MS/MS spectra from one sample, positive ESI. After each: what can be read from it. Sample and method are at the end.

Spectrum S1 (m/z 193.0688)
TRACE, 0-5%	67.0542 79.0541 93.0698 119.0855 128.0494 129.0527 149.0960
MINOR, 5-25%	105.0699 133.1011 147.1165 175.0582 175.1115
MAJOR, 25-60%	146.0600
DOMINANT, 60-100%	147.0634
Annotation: Likely siloxane background ion. It comes off at 229 s.

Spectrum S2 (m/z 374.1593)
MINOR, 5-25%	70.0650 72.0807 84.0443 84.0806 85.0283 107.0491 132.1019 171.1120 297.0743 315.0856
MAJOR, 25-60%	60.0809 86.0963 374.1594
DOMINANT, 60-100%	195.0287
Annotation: Best ion formula, uncertain: C20H24NO6+. It comes off at 232 s.
Peak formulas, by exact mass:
60.0809 C3H10N+
70.0650 C4H8N+
72.0807 C4H10N+
84.0443 C4H6NO+
84.0806 C5H10N+
85.0283 C4H5O2+
86.0963 C5H12N+
107.0491 C7H7O+
132.1019 C6H14NO2+
195.0287 C9H7O5+
297.0743 C17H13O5+ (C3H11NO lost)
315.0856 C17H15O6+ (C3H9N lost)
374.1594 C20H24NO6+ (precursor)

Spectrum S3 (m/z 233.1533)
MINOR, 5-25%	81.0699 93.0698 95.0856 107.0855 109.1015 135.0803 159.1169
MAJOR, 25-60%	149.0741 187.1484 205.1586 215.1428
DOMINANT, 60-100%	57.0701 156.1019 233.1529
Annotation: Mass differences fit H2O to 215.1428, CO to 205.1586, CH2O2 to 187.1484. By mass alone: 159.1169 C12H15+, 135.0803 C9H11O+, 109.1015 C8H13+, 107.0855 C8H11+, 95.0856 C7H11+, 93.0698 C7H9+, 81.0699 C6H9+, 57.0701 C4H9+. It comes off at 304 s.

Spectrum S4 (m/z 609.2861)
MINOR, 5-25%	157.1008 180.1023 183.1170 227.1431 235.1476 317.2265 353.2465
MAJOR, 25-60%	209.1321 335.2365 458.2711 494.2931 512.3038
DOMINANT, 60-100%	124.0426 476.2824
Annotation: Likely formula C27H45NO9S2 ([M+NH4]+, ion C27H49N2O9S2+). It comes off at 312 s.
Peak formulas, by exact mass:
124.0426 C3H10NO2S+
157.1008 C12H13+
180.1023 C10H14NO2+
183.1170 C14H15+
227.1431 C16H19O+
458.2711 C24H42O6S+•
512.3038 C27H46NO6S+ (H3NO3S lost)
Possible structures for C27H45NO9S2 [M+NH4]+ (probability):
CC(CCC(=O)NCCS(C)(=O)=O)C1CCC2C3C(=O)CC4CC(OS(=O)(=O)O)CCC4(C)C3CC(O)C12C (in silico) 15%
not listed 85%

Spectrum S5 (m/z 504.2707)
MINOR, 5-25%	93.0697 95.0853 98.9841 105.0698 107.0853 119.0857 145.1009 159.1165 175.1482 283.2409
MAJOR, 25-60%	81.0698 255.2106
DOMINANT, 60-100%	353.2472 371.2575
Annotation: By mass alone: 159.1165 C12H15+, 145.1009 C11H13+, 119.0857 C9H11+, 107.0853 C8H11+, 105.0698 C8H9+, 95.0853 C7H11+, 93.0697 C7H9+, 81.0698 C6H9+. Formula candidates: C24H43NO8P+, score 0.23. It comes off at 322 s.

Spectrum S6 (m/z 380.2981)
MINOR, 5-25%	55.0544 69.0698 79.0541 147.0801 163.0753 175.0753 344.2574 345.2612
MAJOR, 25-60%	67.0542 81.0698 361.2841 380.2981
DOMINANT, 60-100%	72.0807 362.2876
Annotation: Best ion formula, uncertain: C22H39N2O3+. What was isolated is the M+1 isotope of that ion. It comes off at 337 s.

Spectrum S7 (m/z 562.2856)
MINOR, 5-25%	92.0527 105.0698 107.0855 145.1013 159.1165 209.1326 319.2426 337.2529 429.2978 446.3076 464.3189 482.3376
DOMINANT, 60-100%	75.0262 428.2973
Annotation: Likely formula C27H47NO7S2 ([M+H]+, ion C27H48NO7S2+). Likely class: Steroids and steroid derivatives. It comes off at 347 s.
Peak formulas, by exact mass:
75.0262 C3H7S+
92.0527 C3H10NS+
105.0698 C8H9+
107.0855 C8H11+
145.1013 C11H13+
159.1165 C12H15+
209.1326 C16H17+
319.2426 C24H31+
337.2529 C24H33O+
464.3189 C27H46NO3S+ (H2O4S lost)
Possible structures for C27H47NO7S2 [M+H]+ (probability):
CSCCNC(=O)CCC(C)C1CCC2C3C(O)CC4CC(OS(=O)(=O)O)CCC4(C)C3CC(O)C12C (in silico) 12%
CSCCNC(=O)CCC(C)C1CCC2C3C(OS(=O)(=O)O)CC4CC(O)CCC4(C)C3CC(O)C12C (in silico) 4%
not listed 84%

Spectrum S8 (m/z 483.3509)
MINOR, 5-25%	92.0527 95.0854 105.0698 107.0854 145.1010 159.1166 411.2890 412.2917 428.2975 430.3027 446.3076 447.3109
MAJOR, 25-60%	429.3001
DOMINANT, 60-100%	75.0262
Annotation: The ion is C27H48NO6+. What was isolated is the M+1 isotope of that ion. It comes off at 351 s.

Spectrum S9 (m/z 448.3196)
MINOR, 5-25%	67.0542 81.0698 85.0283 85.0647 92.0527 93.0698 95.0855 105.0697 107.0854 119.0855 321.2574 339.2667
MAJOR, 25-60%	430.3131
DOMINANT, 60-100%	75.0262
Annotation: By mass alone: 119.0855 C9H11+, 107.0854 C8H11+, 105.0697 C8H9+, 95.0855 C7H11+, 93.0698 C7H9+, 85.0647 C5H9O+, 85.0283 C4H5O2+, 81.0698 C6H9+, 67.0542 C5H7+. It comes off at 413 s.

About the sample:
Organism: Mus musculus
Instrument: Q Exactive
Study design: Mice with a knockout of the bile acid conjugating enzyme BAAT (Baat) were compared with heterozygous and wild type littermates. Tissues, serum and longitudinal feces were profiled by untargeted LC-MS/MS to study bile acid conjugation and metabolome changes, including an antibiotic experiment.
Genotype: Baat knockout
Material: feces
Extract: 70% methanol
Study: BAAT knockout mouse metabolome
Repository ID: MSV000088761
